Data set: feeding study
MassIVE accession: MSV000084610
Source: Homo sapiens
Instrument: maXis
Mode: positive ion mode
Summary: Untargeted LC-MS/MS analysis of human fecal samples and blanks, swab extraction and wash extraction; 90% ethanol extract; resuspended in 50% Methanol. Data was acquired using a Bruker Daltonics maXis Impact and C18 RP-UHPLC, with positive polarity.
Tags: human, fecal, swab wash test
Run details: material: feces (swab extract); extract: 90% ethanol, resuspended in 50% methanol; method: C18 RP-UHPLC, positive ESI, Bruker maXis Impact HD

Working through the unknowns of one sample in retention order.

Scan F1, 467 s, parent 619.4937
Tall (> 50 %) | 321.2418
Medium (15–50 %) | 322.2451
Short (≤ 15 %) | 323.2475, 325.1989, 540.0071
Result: Ion formula probably C36H68NaO6+. This scan alone may not settle the call. (p = 0.81)

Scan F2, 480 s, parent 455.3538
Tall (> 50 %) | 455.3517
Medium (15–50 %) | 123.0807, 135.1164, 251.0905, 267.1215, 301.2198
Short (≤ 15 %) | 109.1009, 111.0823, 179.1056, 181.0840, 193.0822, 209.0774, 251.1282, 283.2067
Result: Ion formula probably C30H47O3+. (p = 0.54).
Fragment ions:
m/z 109.1009 C8H13+
m/z 111.0823 C7H11O+
m/z 135.1164 C10H15+
m/z 179.1056 C11H15O2+
m/z 283.2067 C20H27O+
m/z 301.2198 C20H29O2+
m/z 455.3517 precursor

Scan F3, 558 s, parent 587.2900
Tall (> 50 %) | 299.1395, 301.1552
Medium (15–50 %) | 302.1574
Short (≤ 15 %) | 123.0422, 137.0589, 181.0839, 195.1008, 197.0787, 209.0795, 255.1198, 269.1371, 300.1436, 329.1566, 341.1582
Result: Ion formula probably C33H39N4O6+. This scan alone may not settle the call. (p = 0.70).
Fragment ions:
m/z 137.0589 C8H9O2+
m/z 181.0839 C5H13N2O5+
m/z 195.1008 C11H15O3+
m/z 197.0787 C5H13N2O6+
m/z 255.1198 C20H15+
m/z 299.1395 C17H19N2O3+
m/z 301.1552 C17H21N2O3+
m/z 329.1566 C23H21O2+
Structure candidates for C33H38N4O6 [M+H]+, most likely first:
C=CC1=C(C)C(=O)NC1=Cc1[nH]c(Cc2[nH]c(CC3=NC(=O)C(CC)=C3C)c(C)c2CCC(=O)O)c(CCC(=O)O)c1C 0.27
other 0.73
